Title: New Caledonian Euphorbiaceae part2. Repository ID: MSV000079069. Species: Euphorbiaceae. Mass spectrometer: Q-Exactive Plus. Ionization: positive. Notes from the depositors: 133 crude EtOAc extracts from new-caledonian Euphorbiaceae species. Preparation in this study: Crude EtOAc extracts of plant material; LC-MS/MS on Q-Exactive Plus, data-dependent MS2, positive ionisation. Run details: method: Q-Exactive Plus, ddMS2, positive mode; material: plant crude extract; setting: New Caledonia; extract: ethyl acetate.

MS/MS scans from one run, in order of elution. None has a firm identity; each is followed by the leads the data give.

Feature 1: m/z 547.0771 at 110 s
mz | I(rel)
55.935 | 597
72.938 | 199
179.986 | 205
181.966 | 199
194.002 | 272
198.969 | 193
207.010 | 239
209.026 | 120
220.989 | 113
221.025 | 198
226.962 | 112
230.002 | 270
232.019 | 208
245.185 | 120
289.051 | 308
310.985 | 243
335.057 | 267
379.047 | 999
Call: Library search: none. No confident formula.

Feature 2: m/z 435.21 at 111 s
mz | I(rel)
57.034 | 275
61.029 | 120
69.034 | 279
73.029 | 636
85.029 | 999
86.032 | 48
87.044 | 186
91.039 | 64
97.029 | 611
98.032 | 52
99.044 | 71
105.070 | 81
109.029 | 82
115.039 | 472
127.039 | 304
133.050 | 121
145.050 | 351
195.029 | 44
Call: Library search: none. No confident formula. Small ions: 133.050 C5H9O4+, 127.039 C6H7O3+, 115.039 C5H7O3+, 109.029 C6H5O2+, 105.070 C8H9+, 99.044 C5H7O2+, 97.029 C5H5O2+, 91.039 C3H7O3+, 87.044 C4H7O2+, 85.029 C4H5O2+, 73.029 C3H5O2+, 69.034 C4H5O+, 61.029 C2H5O2+.

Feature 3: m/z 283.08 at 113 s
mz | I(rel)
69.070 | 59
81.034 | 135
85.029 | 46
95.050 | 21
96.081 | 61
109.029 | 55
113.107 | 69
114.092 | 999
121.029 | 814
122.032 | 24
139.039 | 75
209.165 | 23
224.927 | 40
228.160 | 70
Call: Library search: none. No confident formula. Small ions: 139.039 C7H7O3+, 109.029 C6H5O2+, 96.081 C6H10N+, 81.034 C5H5O+, 69.070 C5H9+.

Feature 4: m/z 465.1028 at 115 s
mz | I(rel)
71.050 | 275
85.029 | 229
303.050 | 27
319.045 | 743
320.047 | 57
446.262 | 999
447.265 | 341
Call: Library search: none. No confident formula. Small ions: 85.029 C4H5O2+, 71.050 C4H7O+.

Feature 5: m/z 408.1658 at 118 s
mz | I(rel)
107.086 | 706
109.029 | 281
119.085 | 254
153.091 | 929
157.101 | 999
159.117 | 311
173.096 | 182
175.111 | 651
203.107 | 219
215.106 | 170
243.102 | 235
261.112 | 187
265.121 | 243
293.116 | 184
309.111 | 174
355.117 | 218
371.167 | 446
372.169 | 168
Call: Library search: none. No confident formula. Small ions: 159.117 C12H15+, 157.101 C12H13+, 119.085 C9H11+, 109.029 C6H5O2+, 107.086 C8H11+.

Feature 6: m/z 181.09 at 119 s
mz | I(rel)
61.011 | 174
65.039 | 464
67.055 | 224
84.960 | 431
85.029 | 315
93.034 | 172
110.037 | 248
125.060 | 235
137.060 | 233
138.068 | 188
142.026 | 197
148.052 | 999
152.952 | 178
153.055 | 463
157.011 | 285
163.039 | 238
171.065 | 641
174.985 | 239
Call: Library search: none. No confident formula.

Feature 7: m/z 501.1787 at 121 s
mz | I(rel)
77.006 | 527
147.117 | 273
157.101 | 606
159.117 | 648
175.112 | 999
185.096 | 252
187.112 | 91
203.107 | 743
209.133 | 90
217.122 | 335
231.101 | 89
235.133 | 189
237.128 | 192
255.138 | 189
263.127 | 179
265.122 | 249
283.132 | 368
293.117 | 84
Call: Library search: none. No confident formula. Small ions: 159.117 C12H15+, 157.101 C12H13+, 147.117 C11H15+.

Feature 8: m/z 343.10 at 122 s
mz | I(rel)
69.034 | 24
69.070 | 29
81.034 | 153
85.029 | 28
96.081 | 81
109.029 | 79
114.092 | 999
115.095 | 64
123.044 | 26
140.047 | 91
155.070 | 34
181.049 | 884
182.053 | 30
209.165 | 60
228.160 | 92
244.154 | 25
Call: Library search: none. No confident formula. Small ions: 114.092 C6H12NO+, 109.029 C6H5O2+, 96.081 C6H10N+, 81.034 C5H5O+.

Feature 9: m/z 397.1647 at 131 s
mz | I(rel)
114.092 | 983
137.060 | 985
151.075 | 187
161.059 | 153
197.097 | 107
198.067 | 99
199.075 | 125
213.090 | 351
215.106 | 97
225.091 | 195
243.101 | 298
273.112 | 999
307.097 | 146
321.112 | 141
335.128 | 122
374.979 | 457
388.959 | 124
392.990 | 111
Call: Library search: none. No confident formula. Small ions: 114.092 C6H12NO+.

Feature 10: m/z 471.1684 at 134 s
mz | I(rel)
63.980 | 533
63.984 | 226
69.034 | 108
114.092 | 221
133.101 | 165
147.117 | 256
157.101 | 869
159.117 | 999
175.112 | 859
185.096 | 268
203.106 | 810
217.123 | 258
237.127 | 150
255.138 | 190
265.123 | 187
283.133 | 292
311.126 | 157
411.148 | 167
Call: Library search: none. No confident formula. Small ions: 159.117 C12H15+, 147.117 C11H15+, 133.101 C10H13+, 114.092 C6H12NO+, 69.034 C4H5O+.

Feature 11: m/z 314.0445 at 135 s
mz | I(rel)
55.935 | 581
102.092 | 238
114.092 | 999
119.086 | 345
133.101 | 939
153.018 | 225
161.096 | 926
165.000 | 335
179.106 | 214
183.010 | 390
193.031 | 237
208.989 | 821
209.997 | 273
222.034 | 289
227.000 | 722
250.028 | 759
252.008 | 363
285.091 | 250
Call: Reads as iron adduct ion (FeC12H18O6+). Estimated probability 0.67.

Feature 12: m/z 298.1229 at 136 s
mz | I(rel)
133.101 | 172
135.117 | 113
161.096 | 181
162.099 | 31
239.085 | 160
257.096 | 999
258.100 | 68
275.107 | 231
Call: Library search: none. No confident formula. Small ions: 135.117 C10H15+, 133.101 C10H13+.

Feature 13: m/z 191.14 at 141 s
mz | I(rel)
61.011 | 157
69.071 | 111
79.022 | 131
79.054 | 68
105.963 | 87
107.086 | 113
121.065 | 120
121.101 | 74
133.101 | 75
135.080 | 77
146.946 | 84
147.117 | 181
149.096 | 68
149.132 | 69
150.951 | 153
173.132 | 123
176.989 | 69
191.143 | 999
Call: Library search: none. No confident formula. Small ions: 149.132 C11H17+, 147.117 C11H15+, 133.101 C10H13+, 69.071 C5H9+.

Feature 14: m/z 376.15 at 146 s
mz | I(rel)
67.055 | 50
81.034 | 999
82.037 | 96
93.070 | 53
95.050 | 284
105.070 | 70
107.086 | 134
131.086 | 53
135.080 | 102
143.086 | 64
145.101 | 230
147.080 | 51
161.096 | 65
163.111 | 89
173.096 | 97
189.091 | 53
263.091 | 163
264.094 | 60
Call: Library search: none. No confident formula. Small ions: 161.096 C11H13O+, 145.101 C11H13+, 143.086 C11H11+, 135.080 C9H11O+, 131.086 C10H11+, 107.086 C8H11+, 105.070 C8H9+, 95.050 C6H7O+, 93.070 C7H9+, 81.034 C5H5O+, 67.055 C5H7+.

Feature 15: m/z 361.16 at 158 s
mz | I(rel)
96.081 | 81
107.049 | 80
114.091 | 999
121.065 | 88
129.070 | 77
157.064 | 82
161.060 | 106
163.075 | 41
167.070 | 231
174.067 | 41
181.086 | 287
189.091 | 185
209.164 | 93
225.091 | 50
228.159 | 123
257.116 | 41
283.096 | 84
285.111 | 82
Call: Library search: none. No confident formula. Small ions: 129.070 C10H9+, 121.065 C8H9O+, 114.091 C6H12NO+, 107.049 C7H7O+, 96.081 C6H10N+.

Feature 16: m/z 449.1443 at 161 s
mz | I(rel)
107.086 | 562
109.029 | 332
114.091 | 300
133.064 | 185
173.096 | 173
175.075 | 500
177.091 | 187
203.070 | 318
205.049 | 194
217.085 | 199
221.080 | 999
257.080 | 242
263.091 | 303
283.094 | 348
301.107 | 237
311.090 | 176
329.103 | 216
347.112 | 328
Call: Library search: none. No confident formula. Small ions: 114.091 C6H12NO+, 109.029 C6H5O2+, 107.086 C8H11+.

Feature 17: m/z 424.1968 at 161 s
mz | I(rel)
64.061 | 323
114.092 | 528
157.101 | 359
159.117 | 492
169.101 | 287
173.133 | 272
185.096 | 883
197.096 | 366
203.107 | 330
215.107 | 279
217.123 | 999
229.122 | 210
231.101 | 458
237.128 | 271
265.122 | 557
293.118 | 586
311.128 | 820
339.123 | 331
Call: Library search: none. No confident formula. Small ions: 173.133 C13H17+, 169.101 C13H13+, 159.117 C12H15+, 157.101 C12H13+, 114.092 C6H12NO+.

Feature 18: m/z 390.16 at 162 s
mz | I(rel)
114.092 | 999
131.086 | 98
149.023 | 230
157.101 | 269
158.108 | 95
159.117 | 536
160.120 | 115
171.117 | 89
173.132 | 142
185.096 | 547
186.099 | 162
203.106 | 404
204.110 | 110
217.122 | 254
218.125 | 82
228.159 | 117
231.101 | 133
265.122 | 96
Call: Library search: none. No confident formula. Small ions: 173.132 C13H17+, 171.117 C13H15+, 159.117 C12H15+, 157.101 C12H13+, 149.023 C8H5O3+, 131.086 C10H11+, 114.092 C6H12NO+.

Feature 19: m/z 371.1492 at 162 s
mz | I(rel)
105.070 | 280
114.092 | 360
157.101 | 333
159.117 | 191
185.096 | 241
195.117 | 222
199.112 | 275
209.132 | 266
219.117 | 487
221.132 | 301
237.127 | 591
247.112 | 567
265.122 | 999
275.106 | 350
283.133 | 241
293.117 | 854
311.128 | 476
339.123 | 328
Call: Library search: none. No confident formula. Small ions: 157.101 C12H13+, 114.092 C6H12NO+, 105.070 C8H9+.

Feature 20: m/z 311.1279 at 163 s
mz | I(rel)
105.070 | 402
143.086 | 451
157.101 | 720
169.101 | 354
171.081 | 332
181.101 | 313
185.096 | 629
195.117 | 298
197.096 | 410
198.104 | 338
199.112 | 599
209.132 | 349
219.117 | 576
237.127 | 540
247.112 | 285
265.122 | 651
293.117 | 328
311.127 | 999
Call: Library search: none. No confident formula. Small ions: 169.101 C13H13+, 157.101 C12H13+, 143.086 C11H11+, 105.070 C8H9+.

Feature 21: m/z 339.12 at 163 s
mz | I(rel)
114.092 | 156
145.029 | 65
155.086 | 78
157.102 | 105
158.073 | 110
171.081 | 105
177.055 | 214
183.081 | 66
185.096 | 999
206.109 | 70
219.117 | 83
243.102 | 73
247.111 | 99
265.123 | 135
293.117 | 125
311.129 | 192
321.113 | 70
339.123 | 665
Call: Reads as calcium adduct ion (CaC12H24N2O5Na+). Estimated probability 0.51.

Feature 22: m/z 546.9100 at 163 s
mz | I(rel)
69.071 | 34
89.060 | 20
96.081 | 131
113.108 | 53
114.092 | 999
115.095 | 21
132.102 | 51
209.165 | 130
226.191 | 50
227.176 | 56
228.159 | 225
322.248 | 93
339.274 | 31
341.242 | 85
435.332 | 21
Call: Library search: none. No confident formula. Small ions: 132.102 C6H14NO2+, 114.092 C6H12NO+, 113.108 C6H13N2+, 96.081 C6H10N+.

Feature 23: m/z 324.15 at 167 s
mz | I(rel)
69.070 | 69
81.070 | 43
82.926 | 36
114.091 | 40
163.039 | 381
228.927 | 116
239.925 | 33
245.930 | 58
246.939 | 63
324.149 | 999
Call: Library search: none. No confident formula. Small ions: 114.091 C6H12NO+, 81.070 C6H9+, 69.070 C5H9+.

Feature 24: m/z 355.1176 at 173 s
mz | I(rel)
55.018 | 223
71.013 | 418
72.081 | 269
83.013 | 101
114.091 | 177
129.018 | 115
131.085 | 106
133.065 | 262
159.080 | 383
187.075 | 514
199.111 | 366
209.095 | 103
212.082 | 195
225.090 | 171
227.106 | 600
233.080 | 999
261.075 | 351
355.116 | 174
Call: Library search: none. No confident formula. Small ions: 133.065 C9H9O+, 114.091 C6H12NO+, 83.013 C4H3O2+, 72.081 C4H10N+, 71.013 C3H3O2+, 55.018 C3H3O+.

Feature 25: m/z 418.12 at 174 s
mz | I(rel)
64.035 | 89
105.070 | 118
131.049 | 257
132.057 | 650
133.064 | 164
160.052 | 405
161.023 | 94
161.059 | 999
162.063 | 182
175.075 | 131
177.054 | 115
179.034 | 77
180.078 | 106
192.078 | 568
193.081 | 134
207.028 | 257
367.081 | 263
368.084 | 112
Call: Tentatively Cleomiscosin C, COc1cc(C2Oc3c(OC)cc4ccc(=O)oc4c3OC2CO)cc(OC)c1O or a related isomer (C21H20O9, [M+H]+). What was isolated is the M+1 isotope of that ion. Estimated probability 0.50.
